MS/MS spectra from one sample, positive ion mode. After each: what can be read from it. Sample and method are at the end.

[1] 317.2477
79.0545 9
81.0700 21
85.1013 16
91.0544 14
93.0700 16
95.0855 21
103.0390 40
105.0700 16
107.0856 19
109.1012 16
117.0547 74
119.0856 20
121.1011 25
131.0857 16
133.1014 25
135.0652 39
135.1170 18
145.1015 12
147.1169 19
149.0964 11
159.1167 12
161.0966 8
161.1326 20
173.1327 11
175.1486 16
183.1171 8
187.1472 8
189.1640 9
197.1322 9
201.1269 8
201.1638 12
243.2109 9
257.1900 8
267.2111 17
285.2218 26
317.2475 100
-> The ion is C21H33O2+. (p = 1.00). It comes off at 679 s.
Peak assignments: 317.2475 C21H33O2+ (precursor); 285.2218 C20H29O+ (CH4O lost); 267.2111 C20H27+ (CH6O2 lost); 257.1900 C18H25O+ (C3H8O lost); 243.2109 C18H27+ (C3H6O2 lost); 201.1638 C15H21+ (C6H12O2 lost); 201.1269 C14H17O+ (C7H16O lost); 189.1640 C14H21+ (C7H12O2 lost); 175.1486 C13H19+ (C8H14O2 lost); 173.1327 C13H17+ (C8H16O2 lost); 161.1326 C12H17+ (C9H16O2 lost); 161.0966 C11H13O+ (C10H20O lost); 159.1167 C12H15+ (C9H18O2 lost); 149.0964 C10H13O+ (C11H20O lost); 147.1169 C11H15+ (C10H18O2 lost); 145.1015 C11H13+ (C10H20O2 lost); 135.1170 C10H15+ (C11H18O2 lost); 133.1014 C10H13+ (C11H20O2 lost); 131.0857 C10H11+ (C11H22O2 lost); 121.1011 C9H13+ (C12H20O2 lost); 119.0856 C9H11+ (C12H22O2 lost); 109.1012 C8H13+; 107.0856 C8H11+; 105.0700 C8H9+; 95.0855 C7H11+; 93.0700 C7H9+; 91.0544 C7H7+; 85.1013 C6H13+; 81.0700 C6H9+; 79.0545 C6H7+

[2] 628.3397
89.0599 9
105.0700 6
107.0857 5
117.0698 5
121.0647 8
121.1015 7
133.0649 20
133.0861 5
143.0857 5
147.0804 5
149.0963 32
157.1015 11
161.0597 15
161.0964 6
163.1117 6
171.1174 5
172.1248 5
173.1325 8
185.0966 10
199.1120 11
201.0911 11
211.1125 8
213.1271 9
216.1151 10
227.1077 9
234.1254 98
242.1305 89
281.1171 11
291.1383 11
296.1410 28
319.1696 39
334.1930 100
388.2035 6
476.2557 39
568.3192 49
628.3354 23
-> Precursor loses C2H4O2 to 568.3192. Ranked ion formulas (unconfirmed): C35H51NO7P+ (score 0.74, explains 100%). Top candidate: [M+H]+ of C35H50NO7P. Assuming C35H51NO7P+: fragment formulas: 568.3192 C33H47NO5P+, 476.2557 C26H39NO5P+, 388.2035 C22H31NO3P+, 319.1696 C22H23O2+, 296.1410 C15H23NO3P+, 291.1383 C20H19O2+, 281.1171 C18H17O3+, 234.1254 C10H21NO3P+, 227.1077 C15H15O2+, 213.1271 C15H17O+, 211.1125 C15H15O+, 201.0911 C13H13O2+, 199.1120 C14H15O+, 185.0966 C13H13O+, 173.1325 C13H17+, 171.1174 C13H15+, 163.1117 C11H15O+, 161.0964 C11H13O+, 161.0597 C10H9O2+, 157.1015 C12H13+, 149.0963 C10H13O+, 147.0804 C10H11O+, 143.0857 C11H11+, 133.0649 C9H9O+, 121.1015 C9H13+, 121.0647 C8H9O+, 117.0698 C9H9+, 107.0857 C8H11+, 105.0700 C8H9+. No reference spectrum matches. It comes off at 683 s.

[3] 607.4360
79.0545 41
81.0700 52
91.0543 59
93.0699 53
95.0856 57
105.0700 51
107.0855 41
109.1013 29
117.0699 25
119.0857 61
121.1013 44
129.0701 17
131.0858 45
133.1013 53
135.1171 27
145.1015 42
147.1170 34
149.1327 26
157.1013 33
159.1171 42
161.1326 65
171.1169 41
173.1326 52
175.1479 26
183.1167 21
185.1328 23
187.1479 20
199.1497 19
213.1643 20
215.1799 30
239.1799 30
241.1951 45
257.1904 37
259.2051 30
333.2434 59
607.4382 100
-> Ion formula probably C39H59O5+. It comes off at 694 s.
Peak assignments: 607.4382 C39H59O5+ (precursor); 333.2434 C21H33O3+; 259.2051 C18H27O+; 257.1904 C18H25O+; 241.1951 C18H25+; 239.1799 C18H23+; 215.1799 C16H23+; 213.1643 C16H21+; 187.1479 C14H19+; 185.1328 C14H17+; 183.1167 C14H15+; 175.1479 C13H19+; 173.1326 C13H17+; 171.1169 C13H15+; 161.1326 C12H17+; 159.1171 C12H15+; 157.1013 C12H13+; 149.1327 C11H17+; 147.1170 C11H15+; 145.1015 C11H13+; 135.1171 C10H15+; 133.1013 C10H13+; 131.0858 C10H11+; 129.0701 C10H9+; 121.1013 C9H13+; 119.0857 C9H11+; 117.0699 C9H9+; 109.1013 C8H13+; 107.0855 C8H11+; 105.0700 C8H9+; 95.0856 C7H11+; 93.0699 C7H9+; 91.0543 C7H7+; 81.0700 C6H9+; 79.0545 C6H7+

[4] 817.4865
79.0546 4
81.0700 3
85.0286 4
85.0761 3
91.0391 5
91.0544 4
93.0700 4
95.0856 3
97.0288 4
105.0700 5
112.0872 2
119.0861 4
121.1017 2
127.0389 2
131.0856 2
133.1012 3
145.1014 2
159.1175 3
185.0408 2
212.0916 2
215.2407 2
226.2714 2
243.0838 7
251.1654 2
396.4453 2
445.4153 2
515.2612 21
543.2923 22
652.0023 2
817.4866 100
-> Fragments with one fitting formula: 145.1014 C11H13+, 133.1012 C10H13+, 131.0856 C10H11+, 127.0389 C6H7O3+, 121.1017 C9H13+, 119.0861 C9H11+, 112.0872 C5H10N3+, 105.0700 C8H9+, 97.0288 C5H5O2+, 95.0856 C7H11+, 93.0700 C7H9+, 91.0544 C7H7+, 91.0391 C3H7O3+, 85.0761 C4H9N2+, 85.0286 C4H5O2+, 81.0700 C6H9+, 79.0546 C6H7+. Formula: undetermined. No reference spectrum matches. It comes off at 703 s.

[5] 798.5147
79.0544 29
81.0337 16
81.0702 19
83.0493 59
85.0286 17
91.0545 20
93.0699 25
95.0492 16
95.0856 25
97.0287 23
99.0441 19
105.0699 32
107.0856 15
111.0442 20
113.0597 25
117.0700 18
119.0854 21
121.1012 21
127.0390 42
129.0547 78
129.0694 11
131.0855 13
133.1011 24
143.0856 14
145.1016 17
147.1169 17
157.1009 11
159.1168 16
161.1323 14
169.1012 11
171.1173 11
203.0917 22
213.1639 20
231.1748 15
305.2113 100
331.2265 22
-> Fragments with one fitting formula: 171.1173 C13H15+, 169.1012 C13H13+, 161.1323 C12H17+, 159.1168 C12H15+, 157.1009 C12H13+, 147.1169 C11H15+, 145.1016 C11H13+, 143.0856 C11H11+, 133.1011 C10H13+, 131.0855 C10H11+, 129.0547 C6H9O3+, 127.0390 C6H7O3+, 121.1012 C9H13+, 119.0854 C9H11+, 117.0700 C9H9+, 113.0597 C6H9O2+, 111.0442 C6H7O2+, 107.0856 C8H11+, 105.0699 C8H9+, 99.0441 C5H7O2+, 97.0287 C5H5O2+, 95.0856 C7H11+, 95.0492 C6H7O+, 93.0699 C7H9+, 91.0545 C7H7+, 85.0286 C4H5O2+, 83.0493 C5H7O+, 81.0702 C6H9+, 81.0337 C5H5O+, 79.0544 C6H7+. Formula: undetermined. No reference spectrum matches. It comes off at 705 s.

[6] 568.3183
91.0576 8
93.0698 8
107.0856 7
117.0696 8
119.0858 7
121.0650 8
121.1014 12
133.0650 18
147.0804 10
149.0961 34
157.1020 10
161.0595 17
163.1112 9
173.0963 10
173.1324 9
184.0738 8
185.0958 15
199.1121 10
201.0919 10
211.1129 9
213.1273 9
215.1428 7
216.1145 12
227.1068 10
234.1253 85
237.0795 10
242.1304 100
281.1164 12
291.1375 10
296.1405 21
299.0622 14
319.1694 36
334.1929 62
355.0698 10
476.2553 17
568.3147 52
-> Fragments with one fitting formula: 173.1324 C13H17+, 149.0961 C10H13O+, 121.1014 C9H13+, 121.0650 C8H9O+, 119.0858 C9H11+, 117.0696 C9H9+, 107.0856 C8H11+, 93.0698 C7H9+. Ranked ion formulas (unconfirmed): C33H47NO5P+ (score 0.12, explains 93%). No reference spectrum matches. It comes off at 709 s.

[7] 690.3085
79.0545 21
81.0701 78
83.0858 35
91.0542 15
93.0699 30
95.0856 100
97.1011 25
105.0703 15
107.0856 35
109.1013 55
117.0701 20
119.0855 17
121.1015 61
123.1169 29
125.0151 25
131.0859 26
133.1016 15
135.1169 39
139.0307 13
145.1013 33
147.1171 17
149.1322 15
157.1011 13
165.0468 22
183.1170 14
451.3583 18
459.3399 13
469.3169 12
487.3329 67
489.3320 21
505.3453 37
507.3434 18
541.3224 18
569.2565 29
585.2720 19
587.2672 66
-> Fragments with one fitting formula: 157.1011 C12H13+, 149.1322 C11H17+, 147.1171 C11H15+, 145.1013 C11H13+, 135.1169 C10H15+, 133.1016 C10H13+, 131.0859 C10H11+, 123.1169 C9H15+, 121.1015 C9H13+, 119.0855 C9H11+, 117.0701 C9H9+, 109.1013 C8H13+, 107.0856 C8H11+, 105.0703 C8H9+, 97.1011 C7H13+, 95.0856 C7H11+, 93.0699 C7H9+, 91.0542 C7H7+, 83.0858 C6H11+, 81.0701 C6H9+, 79.0545 C6H7+. Formula: undetermined. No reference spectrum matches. It comes off at 719 s.

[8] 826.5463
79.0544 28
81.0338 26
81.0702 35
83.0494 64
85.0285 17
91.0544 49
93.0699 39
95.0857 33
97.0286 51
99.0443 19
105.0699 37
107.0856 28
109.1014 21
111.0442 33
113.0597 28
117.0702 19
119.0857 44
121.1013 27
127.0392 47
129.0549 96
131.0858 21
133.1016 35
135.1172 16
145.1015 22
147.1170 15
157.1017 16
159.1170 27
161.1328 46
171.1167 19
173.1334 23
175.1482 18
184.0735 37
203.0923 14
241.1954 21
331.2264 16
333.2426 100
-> Fragments with one fitting formula: 171.1167 C13H15+, 161.1328 C12H17+, 159.1170 C12H15+, 157.1017 C12H13+, 147.1170 C11H15+, 145.1015 C11H13+, 135.1172 C10H15+, 133.1016 C10H13+, 131.0858 C10H11+, 129.0549 C6H9O3+, 127.0392 C6H7O3+, 121.1013 C9H13+, 119.0857 C9H11+, 117.0702 C9H9+, 113.0597 C6H9O2+, 111.0442 C6H7O2+, 109.1014 C8H13+, 107.0856 C8H11+, 105.0699 C8H9+, 99.0443 C5H7O2+, 97.0286 C5H5O2+, 95.0857 C7H11+, 93.0699 C7H9+, 91.0544 C7H7+, 85.0285 C4H5O2+, 83.0494 C5H7O+, 81.0702 C6H9+, 81.0338 C5H5O+, 79.0544 C6H7+. Formula: undetermined. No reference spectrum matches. It comes off at 722 s.

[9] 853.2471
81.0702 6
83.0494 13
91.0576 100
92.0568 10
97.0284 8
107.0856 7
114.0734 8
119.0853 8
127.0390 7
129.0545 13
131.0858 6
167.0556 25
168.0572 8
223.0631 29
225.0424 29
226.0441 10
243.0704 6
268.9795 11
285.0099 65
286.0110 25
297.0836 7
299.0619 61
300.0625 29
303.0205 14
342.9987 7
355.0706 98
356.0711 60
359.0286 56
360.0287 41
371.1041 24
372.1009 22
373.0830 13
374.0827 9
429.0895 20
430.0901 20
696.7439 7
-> Fragments with one fitting formula: 131.0858 C10H11+, 129.0545 C6H9O3+, 127.0390 C6H7O3+, 119.0853 C9H11+, 107.0856 C8H11+, 97.0284 C5H5O2+, 83.0494 C5H7O+, 81.0702 C6H9+. Formula: undetermined. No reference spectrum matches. It comes off at 732 s.

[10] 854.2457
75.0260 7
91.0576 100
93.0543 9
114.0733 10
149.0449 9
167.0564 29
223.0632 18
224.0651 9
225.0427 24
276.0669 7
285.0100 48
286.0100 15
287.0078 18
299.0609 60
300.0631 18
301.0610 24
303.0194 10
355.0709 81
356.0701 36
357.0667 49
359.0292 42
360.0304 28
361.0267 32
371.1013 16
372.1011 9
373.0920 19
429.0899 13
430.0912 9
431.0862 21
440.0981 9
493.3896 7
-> Fragments with one fitting formula: 167.0564 C6H7N4O2+, 149.0449 C5H9O5+, 93.0543 C3H9O3+. Formula: undetermined. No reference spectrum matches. It comes off at 732 s.

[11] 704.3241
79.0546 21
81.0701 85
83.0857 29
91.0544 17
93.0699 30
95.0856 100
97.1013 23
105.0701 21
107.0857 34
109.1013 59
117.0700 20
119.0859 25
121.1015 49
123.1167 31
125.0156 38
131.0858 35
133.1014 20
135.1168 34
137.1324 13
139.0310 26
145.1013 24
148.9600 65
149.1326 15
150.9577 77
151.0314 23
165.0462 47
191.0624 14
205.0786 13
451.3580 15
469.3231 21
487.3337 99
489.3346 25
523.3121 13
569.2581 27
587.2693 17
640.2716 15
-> Ranked ion formulas (unconfirmed): C40H46F3N3O3P+ (score 0.83, explains 100%). Top candidate: [M+H]+ of C40H45F3N3O3P. Assuming C40H46F3N3O3P+: fragments: 149.1326 C11H17+, 145.1013 C11H13+, 137.1324 C10H17+, 135.1168 C10H15+, 133.1014 C10H13+, 123.1167 C9H15+, 117.0700 C9H9+, 109.1013 C8H13+, 107.0857 C8H11+, 97.1013 C7H13+, 95.0856 C7H11+, 93.0699 C7H9+, 91.0544 C7H7+, 83.0857 C6H11+, 81.0701 C6H9+. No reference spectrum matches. It comes off at 738 s.

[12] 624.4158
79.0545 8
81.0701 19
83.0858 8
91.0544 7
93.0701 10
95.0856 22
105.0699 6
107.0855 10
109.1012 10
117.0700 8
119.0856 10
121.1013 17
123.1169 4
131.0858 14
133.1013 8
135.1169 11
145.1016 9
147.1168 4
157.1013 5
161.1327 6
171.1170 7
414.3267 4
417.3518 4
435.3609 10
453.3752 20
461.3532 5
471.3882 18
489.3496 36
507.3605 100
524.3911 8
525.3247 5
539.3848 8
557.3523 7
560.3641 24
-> Fragments with one fitting formula: 171.1170 C13H15+, 161.1327 C12H17+, 145.1016 C11H13+, 135.1169 C10H15+, 133.1013 C10H13+, 131.0858 C10H11+, 121.1013 C9H13+, 119.0856 C9H11+, 117.0700 C9H9+, 109.1012 C8H13+, 107.0855 C8H11+, 105.0699 C8H9+, 95.0856 C7H11+, 93.0701 C7H9+, 91.0544 C7H7+, 83.0858 C6H11+, 81.0701 C6H9+, 79.0545 C6H7+. Formula: undetermined. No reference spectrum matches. It comes off at 746 s.

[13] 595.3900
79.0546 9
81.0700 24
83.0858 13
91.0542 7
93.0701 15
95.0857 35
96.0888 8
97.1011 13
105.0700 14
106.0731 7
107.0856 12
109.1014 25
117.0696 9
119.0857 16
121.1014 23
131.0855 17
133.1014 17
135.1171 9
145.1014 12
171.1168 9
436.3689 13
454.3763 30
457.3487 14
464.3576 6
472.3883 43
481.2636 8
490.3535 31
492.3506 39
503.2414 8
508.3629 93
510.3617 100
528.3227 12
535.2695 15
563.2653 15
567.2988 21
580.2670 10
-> Fragments with one fitting formula: 171.1168 C13H15+, 145.1014 C11H13+, 135.1171 C10H15+, 133.1014 C10H13+, 131.0855 C10H11+, 121.1014 C9H13+, 119.0857 C9H11+, 117.0696 C9H9+, 109.1014 C8H13+, 107.0856 C8H11+, 105.0700 C8H9+, 97.1011 C7H13+, 95.0857 C7H11+, 93.0701 C7H9+, 91.0542 C7H7+, 83.0858 C6H11+, 81.0700 C6H9+, 79.0546 C6H7+. Formula: undetermined. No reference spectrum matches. It comes off at 752 s.

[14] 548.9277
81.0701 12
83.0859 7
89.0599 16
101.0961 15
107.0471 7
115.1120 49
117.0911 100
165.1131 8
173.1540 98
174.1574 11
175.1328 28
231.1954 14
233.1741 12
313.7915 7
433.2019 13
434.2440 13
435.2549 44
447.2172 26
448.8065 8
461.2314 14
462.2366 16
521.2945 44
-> Fragments with one fitting formula: 173.1540 C10H21O2+, 165.1131 C8H13N4+, 117.0911 C6H13O2+, 115.1120 C7H15O+, 101.0961 C6H13O+, 89.0599 C4H9O2+, 83.0859 C6H11+, 81.0701 C6H9+. Formula: undetermined. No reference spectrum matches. It comes off at 753 s.

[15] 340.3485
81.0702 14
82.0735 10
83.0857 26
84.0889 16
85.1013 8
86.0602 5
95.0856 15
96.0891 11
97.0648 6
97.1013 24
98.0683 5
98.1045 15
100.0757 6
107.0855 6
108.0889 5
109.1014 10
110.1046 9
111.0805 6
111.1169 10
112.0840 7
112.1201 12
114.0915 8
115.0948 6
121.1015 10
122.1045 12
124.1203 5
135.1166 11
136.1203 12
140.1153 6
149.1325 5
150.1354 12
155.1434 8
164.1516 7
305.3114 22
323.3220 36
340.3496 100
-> The ion is C22H44NO+. The selected precursor is its M+2 isotope peak. It comes off at 756 s.

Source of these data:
Source given for the study: environmental samples
Mass spectrometer: Q Exactive
Study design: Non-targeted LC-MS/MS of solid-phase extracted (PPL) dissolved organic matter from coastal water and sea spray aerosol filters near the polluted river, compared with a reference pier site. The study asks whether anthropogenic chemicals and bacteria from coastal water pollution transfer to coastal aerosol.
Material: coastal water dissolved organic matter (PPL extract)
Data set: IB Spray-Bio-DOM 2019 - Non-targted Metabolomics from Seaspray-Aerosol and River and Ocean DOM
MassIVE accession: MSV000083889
